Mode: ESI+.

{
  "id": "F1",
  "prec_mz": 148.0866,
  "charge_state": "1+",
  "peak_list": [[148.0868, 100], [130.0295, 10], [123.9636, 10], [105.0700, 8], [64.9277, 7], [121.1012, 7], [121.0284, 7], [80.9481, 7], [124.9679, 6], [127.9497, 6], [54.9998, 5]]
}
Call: Ion formula probably C8H10N3+. This spectrum alone may not be enough to confirm it. RT = 485 s

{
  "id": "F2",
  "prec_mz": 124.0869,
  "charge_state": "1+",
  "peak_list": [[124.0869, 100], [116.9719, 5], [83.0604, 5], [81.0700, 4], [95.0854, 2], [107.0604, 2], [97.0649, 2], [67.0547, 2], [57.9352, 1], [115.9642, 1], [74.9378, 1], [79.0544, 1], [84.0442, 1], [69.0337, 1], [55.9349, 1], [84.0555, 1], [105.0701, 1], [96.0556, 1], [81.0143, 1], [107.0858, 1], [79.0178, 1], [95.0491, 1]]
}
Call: The ion is C6H10N3+. RT = 487 s

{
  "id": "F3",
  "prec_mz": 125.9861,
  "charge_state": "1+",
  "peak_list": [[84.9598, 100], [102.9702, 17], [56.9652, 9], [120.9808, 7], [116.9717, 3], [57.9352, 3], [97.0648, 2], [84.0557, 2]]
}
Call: Probably not a sample metabolite as such: calcium adduct ion, CaC3H4NO2+. RT = 431 s

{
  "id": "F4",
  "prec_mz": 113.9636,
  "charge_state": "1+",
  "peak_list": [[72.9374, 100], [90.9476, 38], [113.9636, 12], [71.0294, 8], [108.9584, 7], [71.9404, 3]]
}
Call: Probably not a sample metabolite as such: iron adduct ion, FeC2H4NO+. RT = 439 s

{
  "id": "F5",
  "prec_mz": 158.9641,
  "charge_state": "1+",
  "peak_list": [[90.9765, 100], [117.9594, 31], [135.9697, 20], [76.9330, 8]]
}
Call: Likely inorganic or metal-containing ion. RT = 413 s

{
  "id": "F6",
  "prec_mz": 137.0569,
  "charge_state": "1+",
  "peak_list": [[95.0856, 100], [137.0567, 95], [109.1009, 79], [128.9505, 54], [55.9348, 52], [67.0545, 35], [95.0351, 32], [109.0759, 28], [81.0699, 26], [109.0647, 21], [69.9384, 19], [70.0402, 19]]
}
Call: Unassigned. RT = 498 s

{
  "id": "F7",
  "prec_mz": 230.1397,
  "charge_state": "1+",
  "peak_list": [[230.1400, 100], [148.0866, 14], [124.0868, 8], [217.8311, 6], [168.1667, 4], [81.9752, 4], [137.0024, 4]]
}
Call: Ion formula probably C12H16N5+. This ion alone may not settle the call. RT = 482 s.
Peak formulas, by exact mass: 124.0868 C6H10N3+ | 148.0866 C8H10N3+ (C4H6N2 lost) | 230.1400 precursor

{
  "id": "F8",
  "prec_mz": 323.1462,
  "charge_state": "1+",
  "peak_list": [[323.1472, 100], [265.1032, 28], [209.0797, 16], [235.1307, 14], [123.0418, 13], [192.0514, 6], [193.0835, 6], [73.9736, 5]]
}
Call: Ion C15H24NaO6+, likely [M+Na]+ of C15H24O6; structure open. RT = 432 s.
Peak formulas, by exact mass: 123.0418 C5H8NaO2+ | 193.0835 C9H14NaO3+ | 209.0797 C9H14NaO4+ | 235.1307 C12H20NaO3+ (C3H4O3 lost) | 323.1472 precursor

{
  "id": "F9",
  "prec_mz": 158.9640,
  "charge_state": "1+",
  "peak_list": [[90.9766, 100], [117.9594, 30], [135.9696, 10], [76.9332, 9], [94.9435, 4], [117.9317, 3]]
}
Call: Likely inorganic or metal-containing ion. RT = 473 s

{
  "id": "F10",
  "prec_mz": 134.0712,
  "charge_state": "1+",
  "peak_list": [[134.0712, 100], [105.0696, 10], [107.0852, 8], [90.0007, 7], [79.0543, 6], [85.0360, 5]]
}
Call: Ion formula probably C7H8N3+. RT = 473 s

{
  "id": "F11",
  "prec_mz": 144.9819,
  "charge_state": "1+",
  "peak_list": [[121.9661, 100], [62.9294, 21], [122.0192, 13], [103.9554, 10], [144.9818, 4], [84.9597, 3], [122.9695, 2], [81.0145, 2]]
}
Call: Likely inorganic or metal-containing ion. RT = 457 s

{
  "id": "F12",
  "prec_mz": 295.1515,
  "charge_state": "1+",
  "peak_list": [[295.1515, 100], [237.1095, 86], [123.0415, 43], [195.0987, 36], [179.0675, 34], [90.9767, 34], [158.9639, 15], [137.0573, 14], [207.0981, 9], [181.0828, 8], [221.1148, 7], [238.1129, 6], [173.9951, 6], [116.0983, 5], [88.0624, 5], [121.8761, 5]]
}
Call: Ion formula probably C14H24NaO5+. RT = 471 s.
Peak formulas, by exact mass: 123.0415 C5H8NaO2+ | 137.0573 C6H10NaO2+ | 179.0675 C8H12NaO3+ | 181.0828 C8H14NaO3+ | 195.0987 C9H16NaO3+ | 221.1148 C11H18NaO3+ (C3H6O2 lost) | 237.1095 C11H18NaO4+ (C3H6O lost) | 295.1515 precursor

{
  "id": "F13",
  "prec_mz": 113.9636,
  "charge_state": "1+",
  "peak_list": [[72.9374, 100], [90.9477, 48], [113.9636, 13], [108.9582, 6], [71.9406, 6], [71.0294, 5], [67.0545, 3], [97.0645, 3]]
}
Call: Probably not a sample metabolite as such: iron adduct ion, FeC2H4NO+. RT = 470 s

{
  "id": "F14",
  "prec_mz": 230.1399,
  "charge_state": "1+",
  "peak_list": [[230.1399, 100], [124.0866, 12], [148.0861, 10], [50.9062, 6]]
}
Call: Ion formula probably C12H16N5+. This ion alone may not settle the call. RT = 422 s.
Peak formulas, by exact mass: 124.0866 C6H10N3+ | 148.0861 C8H10N3+ (C4H6N2 lost) | 230.1399 precursor

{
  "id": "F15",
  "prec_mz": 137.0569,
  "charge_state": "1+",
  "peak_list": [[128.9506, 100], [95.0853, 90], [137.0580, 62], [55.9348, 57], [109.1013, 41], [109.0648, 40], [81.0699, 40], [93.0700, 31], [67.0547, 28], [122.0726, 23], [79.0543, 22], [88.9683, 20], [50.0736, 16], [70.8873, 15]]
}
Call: No annotation. RT = 437 s

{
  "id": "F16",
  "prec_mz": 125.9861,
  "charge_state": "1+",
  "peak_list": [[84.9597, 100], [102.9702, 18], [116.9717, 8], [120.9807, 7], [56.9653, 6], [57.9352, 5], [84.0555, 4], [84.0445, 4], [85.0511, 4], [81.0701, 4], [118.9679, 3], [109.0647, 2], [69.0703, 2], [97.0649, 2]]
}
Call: Probably not a sample metabolite as such: calcium adduct ion, CaC3H4NO2+. RT = 461 s

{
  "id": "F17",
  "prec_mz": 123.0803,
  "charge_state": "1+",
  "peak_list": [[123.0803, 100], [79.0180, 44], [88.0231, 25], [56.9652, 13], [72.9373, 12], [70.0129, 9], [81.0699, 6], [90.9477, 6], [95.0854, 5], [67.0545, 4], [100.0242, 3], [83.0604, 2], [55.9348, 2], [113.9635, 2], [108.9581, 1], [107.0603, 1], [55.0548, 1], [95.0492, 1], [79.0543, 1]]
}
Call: Ion C8H11O+, likely [M+H]+ of C8H10O; structure open. RT = 457 s

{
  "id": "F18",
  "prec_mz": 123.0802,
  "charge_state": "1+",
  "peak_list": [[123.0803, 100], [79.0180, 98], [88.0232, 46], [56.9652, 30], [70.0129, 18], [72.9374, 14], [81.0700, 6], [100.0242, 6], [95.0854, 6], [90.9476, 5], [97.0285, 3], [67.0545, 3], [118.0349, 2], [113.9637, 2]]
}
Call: Ion C8H11O+, likely [M+H]+ of C8H10O; structure open. RT = 427 s

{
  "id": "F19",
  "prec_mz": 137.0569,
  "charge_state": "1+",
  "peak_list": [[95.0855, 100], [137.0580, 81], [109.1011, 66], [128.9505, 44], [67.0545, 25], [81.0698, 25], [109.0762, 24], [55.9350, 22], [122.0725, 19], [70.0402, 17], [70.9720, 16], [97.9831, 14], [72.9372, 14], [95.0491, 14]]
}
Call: No annotation. RT = 468 s

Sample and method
Instrument: Q Exactive
Method: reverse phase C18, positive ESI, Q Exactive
Run type: blank
Study: ABX 3D Mouse Plates 1-16
